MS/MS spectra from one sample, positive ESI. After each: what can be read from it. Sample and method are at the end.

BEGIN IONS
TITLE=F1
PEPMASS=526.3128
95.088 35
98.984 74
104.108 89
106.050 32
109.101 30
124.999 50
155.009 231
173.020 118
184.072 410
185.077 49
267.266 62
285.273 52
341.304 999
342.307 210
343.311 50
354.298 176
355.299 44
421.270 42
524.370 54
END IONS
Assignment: A weak lead: LPS 18:0, C24H48NO9P, [M+H]+. (p = 0.57). RT = 614 s.
Peak assignments: 98.984: H4O4P+ | 104.108: C5H14NO+ | 124.999: C2H6O4P+ | 155.009: C3H8O5P+ | 173.020: C3H10O6P+ | 184.072: C5H15NO4P+ | 267.266: C18H35O+ | 341.304: C21H41O3+ | 354.298: C21H40NO3+ | 421.270: C21H42O6P+

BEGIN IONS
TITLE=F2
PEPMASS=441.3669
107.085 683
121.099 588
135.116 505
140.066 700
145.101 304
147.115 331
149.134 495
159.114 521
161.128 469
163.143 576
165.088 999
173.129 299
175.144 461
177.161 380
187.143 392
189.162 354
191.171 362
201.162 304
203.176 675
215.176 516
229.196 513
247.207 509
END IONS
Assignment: Ion formula probably C30H49O2+. A better scan would help confirm this. Some main peaks are unassigned, so the spectrum may be mixed. RT = 636 s

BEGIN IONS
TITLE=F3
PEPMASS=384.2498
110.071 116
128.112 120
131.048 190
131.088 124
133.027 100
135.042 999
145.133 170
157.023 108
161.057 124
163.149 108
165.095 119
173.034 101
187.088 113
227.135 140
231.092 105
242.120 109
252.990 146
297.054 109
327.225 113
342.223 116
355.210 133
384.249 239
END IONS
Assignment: Ion formula C24H34NO3+; adduct and structure open. A better scan would help confirm this. Some main peaks are unassigned, so the spectrum may be mixed. RT = 662 s

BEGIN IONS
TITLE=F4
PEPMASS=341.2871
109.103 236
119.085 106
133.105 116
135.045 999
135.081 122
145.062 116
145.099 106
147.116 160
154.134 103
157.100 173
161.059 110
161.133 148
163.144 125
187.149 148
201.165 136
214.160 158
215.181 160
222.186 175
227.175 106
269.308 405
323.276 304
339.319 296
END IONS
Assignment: Ion formula probably C24H37O+. Some main peaks are unassigned, so the spectrum may be mixed. RT = 590 s

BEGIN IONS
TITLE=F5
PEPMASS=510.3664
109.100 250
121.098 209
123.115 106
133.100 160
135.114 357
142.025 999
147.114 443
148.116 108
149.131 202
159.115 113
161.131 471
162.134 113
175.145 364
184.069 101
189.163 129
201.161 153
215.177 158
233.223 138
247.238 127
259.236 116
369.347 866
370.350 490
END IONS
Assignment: Ion formula probably C29H53NO4P+. A better scan would help confirm this. (p = 0.67). RT = 661 s.
Peak assignments: 109.100: C8H13+ | 123.115: C9H15+ | 133.100: C10H13+ | 142.025: C2H9NO4P+ | 149.131: C11H17+ | 159.115: C12H15+ | 161.131: C12H17+ | 189.163: C14H21+ | 369.347: C27H45+ | 370.350: C26H44N+

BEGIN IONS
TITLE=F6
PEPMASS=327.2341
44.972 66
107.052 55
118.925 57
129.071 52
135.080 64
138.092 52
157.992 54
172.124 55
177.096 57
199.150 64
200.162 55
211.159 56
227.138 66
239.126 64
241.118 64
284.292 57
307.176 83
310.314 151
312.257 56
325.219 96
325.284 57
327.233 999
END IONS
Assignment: Ion formula probably C22H31O2+. A better scan would help confirm this. RT = 589 s

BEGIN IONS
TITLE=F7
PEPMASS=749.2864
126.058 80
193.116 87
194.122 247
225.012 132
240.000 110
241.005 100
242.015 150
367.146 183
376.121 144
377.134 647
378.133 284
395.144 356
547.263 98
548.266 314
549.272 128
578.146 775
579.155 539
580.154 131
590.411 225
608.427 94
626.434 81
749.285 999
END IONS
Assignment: Ion formula probably C42H46NaO11+. RT = 652 s

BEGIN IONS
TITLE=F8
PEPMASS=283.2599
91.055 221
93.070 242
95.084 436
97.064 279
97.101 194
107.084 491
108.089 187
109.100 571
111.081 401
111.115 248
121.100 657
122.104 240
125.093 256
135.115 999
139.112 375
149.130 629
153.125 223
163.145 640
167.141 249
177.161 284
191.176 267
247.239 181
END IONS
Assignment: Ion formula probably C18H35O2+. Another ion of the same compound would help confirm this. (p = 0.70). RT = 645 s.
Peak assignments: 91.055: C7H7+ | 93.070: C7H9+ | 95.084: C7H11+ | 97.064: C6H9O+ | 97.101: C7H13+ | 107.084: C8H11+ | 109.100: C8H13+ | 111.081: C7H11O+ | 111.115: C8H15+ | 121.100: C9H13+ | 135.115: C10H15+ | 139.112: C9H15O+ | 167.141: C11H19O+ | 247.239: C18H31+ (loss of 2 H2O)

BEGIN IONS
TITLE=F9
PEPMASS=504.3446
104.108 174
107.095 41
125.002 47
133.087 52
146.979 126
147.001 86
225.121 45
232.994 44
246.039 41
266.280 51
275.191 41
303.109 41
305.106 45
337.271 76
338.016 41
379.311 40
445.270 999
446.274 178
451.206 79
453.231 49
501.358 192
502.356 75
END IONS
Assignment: A weak lead: LPC O-16:0, C24H52NO6P, [M+Na]+. (p = 0.59). RT = 563 s.
Peak assignments: 104.108: C5H14NO+ | 445.270: C21H43NaO6P+ (loss of C3H9N)

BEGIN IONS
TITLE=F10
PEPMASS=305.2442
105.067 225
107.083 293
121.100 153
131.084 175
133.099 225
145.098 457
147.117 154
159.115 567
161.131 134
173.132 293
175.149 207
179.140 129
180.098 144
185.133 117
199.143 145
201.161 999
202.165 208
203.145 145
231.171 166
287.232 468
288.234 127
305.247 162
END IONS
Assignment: Ion formula probably C20H33O2+. A better scan would help confirm this. Some main peaks are unassigned, so the spectrum may be mixed. RT = 636 s

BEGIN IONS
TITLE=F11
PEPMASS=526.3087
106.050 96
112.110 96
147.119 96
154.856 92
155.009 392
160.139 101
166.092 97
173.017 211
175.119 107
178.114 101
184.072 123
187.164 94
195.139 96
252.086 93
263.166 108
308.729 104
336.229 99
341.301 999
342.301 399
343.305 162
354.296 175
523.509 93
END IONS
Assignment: A weak lead: LPS 18:0, C24H48NO9P, [M+H]+. (p = 0.63). RT = 649 s.
Peak assignments: 106.050: C3H8NO3+ | 155.009: C3H8O5P+ | 184.072: C5H15NO4P+ | 195.139: C12H19O2+ | 252.086: C12H14NO5+ | 336.229: C16H35NO4P+ | 341.301: C21H41O3+ | 342.301: C20H40NO3+

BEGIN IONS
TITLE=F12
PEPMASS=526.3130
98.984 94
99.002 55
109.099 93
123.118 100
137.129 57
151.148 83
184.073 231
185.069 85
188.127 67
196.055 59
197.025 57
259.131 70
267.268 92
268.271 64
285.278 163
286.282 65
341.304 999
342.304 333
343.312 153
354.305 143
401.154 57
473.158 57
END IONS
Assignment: Likely the lipid LPS 18:0 (C24H48NO9P, [M+H]+). (p = 0.76). RT = 596 s.
Peak assignments: 98.984: H4O4P+ | 123.118: C9H15+ | 151.148: C11H19+ | 188.127: C9H18NO3+ | 267.268: C18H35O+ | 285.278: C18H37O2+ | 341.304: C21H41O3+

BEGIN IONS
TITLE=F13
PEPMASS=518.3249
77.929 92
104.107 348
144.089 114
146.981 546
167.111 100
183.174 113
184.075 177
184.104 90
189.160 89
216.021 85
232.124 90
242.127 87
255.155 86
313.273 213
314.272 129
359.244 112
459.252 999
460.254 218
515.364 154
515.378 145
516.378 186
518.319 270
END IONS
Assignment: A weak lead: LPC 16:0, C24H50NO7P, [M+Na]+. (p = 0.61). RT = 551 s.
Peak assignments: 104.107: C5H14NO+ | 146.981: C2H5NaO4P+ | 183.174: C12H23O+ | 255.155: C12H24NaO4+ | 313.273: C19H37O3+ | 459.252: C21H41NaO7P+ (loss of C3H9N) | 518.319: C24H50NNaO7P+ (precursor)

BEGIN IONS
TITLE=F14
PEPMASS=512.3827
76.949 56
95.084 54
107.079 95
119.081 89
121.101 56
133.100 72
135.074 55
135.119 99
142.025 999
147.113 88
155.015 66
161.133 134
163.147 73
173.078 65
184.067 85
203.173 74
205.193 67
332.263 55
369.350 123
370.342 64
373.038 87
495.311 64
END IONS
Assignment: Ion formula C29H55NO4P+; adduct and structure open. A better scan would help confirm this. (p = 0.91). RT = 677 s.
Peak assignments: 95.084: C7H11+ | 121.101: C9H13+ | 133.100: C10H13+ | 161.133: C12H17+ | 163.147: C12H19+ | 205.193: C15H25+ | 369.350: C27H45+

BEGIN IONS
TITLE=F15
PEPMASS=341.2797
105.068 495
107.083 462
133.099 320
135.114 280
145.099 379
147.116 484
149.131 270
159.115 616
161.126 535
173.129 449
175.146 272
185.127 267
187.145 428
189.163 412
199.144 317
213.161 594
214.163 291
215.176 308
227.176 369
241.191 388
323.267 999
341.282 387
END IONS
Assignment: Ion formula probably C24H37O+. A better scan would help confirm this. Some main peaks are unassigned, so the spectrum may be mixed. RT = 600 s

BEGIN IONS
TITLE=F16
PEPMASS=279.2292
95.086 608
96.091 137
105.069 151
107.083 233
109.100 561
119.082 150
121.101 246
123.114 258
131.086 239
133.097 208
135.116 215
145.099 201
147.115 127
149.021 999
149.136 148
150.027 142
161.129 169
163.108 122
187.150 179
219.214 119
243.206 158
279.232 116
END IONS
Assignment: Ion formula probably C18H31O2+. Some main peaks are unassigned, so the spectrum may be mixed. RT = 672 s

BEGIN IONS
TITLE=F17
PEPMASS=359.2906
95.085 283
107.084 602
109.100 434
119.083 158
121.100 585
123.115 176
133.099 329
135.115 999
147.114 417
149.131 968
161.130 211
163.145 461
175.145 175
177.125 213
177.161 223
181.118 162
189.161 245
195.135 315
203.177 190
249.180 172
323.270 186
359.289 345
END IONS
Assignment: Tentatively Lithocholic acid, CC(CCC(=O)O)C1CCC2C3CCC4CC(O)CCC4(C)C3CCC12C or a related isomer (C24H40O3, [M+H-H2O]+). A better scan would help confirm this. (p = 0.58). RT = 599 s.
Peak assignments: 95.085: C7H11+ | 107.084: C8H11+ | 109.100: C8H13+ | 121.100: C9H13+ | 135.115: C10H15+ | 149.131: C11H17+ | 203.177: C15H23+ | 323.270: C24H35+ (loss of 2 H2O)
Candidates, with the chance of each: 0.30 Lithocholic acid, CC(CCC(=O)O)C1CCC2C3CCC4CC(O)CCC4(C)C3CCC12C as [M+H-H2O]+ | 0.04 CC(CCC(=O)O)C1CCC2C3C=CC4CCCCC4(C)C3CCC12C as [M+H]+ | 0.03 CC(CCC(=O)O)C1CCC2C3CCC4CCCC(O)C4(C)C3CCC12C as [M+H-H2O]+ | 0.63 not listed

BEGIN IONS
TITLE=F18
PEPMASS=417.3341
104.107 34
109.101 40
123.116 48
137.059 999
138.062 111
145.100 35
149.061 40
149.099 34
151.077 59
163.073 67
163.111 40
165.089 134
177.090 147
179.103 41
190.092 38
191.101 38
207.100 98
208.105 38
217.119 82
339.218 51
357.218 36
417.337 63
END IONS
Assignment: Ion formula probably C27H45O3+. (p = 0.88). RT = 626 s.
Peak assignments: 109.101: C8H13+ | 123.116: C9H15+ | 137.059: C8H9O2+ | 151.077: C9H11O2+ | 163.111: C11H15O+ | 165.089: C10H13O2+ | 177.090: C11H13O2+ | 207.100: C12H15O3+ | 417.337: C27H45O3+ (precursor)

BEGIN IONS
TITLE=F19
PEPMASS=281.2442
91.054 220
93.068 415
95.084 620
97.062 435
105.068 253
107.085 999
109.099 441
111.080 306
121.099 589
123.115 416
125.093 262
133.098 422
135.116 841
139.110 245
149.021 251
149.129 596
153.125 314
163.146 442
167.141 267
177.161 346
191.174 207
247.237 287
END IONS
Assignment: Ion formula probably C18H33O2+. A better scan would help confirm this. (p = 0.69). RT = 641 s.
Peak assignments: 91.054: C7H7+ | 95.084: C7H11+ | 107.085: C8H11+ | 109.099: C8H13+ | 111.080: C7H11O+ | 121.099: C9H13+ | 123.115: C9H15+ | 135.116: C10H15+ | 153.125: C10H17O+ | 167.141: C11H19O+

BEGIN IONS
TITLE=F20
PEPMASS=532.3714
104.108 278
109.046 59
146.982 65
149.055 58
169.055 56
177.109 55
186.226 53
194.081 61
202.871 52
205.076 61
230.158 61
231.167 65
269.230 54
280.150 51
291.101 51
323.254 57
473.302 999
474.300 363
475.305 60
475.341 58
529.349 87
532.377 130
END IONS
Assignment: A weak lead: LPC O-18:0, C26H56NO6P, [M+Na]+. (p = 0.57). RT = 625 s.
Peak assignments: 104.108: C5H14NO+ | 146.982: C2H5NaO4P+ | 323.254: C18H36NaO3+ | 473.302: C23H47NaO6P+ (loss of C3H9N) | 474.300: C22H46NNaO6P+ (loss of C4H10) | 532.377: C26H56NNaO6P+ (precursor)

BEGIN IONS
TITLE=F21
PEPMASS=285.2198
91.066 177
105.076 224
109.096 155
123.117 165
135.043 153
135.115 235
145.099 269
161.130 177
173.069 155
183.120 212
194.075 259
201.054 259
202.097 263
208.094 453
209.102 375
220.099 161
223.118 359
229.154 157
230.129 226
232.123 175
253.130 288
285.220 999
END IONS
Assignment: Ion formula probably C20H29O+. A better scan would help confirm this. Some main peaks are unassigned, so the spectrum may be mixed. RT = 671 s

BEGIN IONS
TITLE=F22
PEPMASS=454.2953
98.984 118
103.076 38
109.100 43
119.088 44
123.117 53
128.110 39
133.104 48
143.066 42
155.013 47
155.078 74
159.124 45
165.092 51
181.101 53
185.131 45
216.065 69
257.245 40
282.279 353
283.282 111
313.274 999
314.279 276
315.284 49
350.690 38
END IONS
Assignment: Likely the lipid LPE 16:0 (C21H44NO7P, [M+H]+). (p = 0.79). RT = 545 s.
Peak assignments: 98.984: H4O4P+ | 109.100: C8H13+ | 123.117: C9H15+ | 165.092: C10H13O2+ | 181.101: C14H13+ | 185.131: C14H17+ | 257.245: C16H33O2+ | 282.279: C18H36NO+ | 313.274: C19H37O3+

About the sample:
Source: Homo sapiens
MS platform: maXis
Study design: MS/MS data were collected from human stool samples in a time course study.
Material: stool
Method: maXis instrument, MS/MS
Data set: Human Stool Study from Human Stool
Tags: Human, Time Course, Stool
